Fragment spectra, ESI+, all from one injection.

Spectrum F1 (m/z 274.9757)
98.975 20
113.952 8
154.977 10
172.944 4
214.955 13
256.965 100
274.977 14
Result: Reads as inorganic or metal-containing ion. (p = 0.80). RT 18.6 min.

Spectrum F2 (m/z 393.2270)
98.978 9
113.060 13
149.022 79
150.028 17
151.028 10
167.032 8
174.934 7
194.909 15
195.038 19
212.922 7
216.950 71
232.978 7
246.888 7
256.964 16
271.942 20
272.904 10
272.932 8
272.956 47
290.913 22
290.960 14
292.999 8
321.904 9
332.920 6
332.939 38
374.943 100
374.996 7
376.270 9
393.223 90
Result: Fragments with one fitting formula: 113.060 C6H9O2+. No formula scored well. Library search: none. RT 18.7 min.

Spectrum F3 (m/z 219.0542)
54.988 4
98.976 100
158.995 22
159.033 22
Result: Reads as metal adduct ion. (p = 0.60). RT 18.6 min.

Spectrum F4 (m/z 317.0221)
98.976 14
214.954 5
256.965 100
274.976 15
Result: Reads as inorganic or metal-containing ion. (p = 0.80). RT 18.7 min.

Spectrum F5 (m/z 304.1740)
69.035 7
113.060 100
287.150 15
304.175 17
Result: Tentatively C=C(C)C(=O)OCCOCCOCCOC(=O)C(=C)C or a related isomer (C14H22O6, [M+NH4]+). (p = 0.52). RT 19.6 min.
Fragment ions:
- 113.060 C6H9O2+
- 287.150 C14H23O6+ loss of NH3
- 304.175 precursor
Chance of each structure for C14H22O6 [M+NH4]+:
- C=C(C)C(=O)OCCOCCOCCOC(=O)C(=C)C (47%)
- not listed (53%)

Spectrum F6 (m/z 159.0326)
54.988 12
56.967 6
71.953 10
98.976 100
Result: Reads as inorganic or metal-containing ion. (p = 0.80). RT 18.5 min.

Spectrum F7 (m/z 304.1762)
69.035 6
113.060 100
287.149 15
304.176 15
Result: Tentatively C=C(C)C(=O)OCCOCCOCCOC(=O)C(=C)C or a related isomer (C14H22O6, [M+NH4]+). Likely class: Carboxylic acids and derivatives. (p = 0.52). RT 18.7 min.
Fragment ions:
- 113.060 C6H9O2+
- 287.149 C14H23O6+ loss of NH3
- 304.176 precursor
Chance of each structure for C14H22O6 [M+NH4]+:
- C=C(C)C(=O)OCCOCCOCCOC(=O)C(=C)C (47%)
- not listed (53%)

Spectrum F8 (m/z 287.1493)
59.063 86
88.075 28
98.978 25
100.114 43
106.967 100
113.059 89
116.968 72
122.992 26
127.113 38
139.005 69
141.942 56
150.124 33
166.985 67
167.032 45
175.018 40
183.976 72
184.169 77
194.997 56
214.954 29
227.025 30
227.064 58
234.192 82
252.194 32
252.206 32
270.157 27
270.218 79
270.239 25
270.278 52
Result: Fragments with one fitting formula: 88.075 C4H10NO+. No formula scored well. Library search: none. RT 20.0 min.

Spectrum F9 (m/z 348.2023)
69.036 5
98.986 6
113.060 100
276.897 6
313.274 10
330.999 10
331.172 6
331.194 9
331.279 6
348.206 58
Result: Tentative formulas, best first: C16H30NO7+ (27% of fragment height). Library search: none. RT 19.7 min.

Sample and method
Organism or sample type: Homo sapiens
Strain: Huh-7
Method: positive mode QTOF
Material: cultured liver cells
Project: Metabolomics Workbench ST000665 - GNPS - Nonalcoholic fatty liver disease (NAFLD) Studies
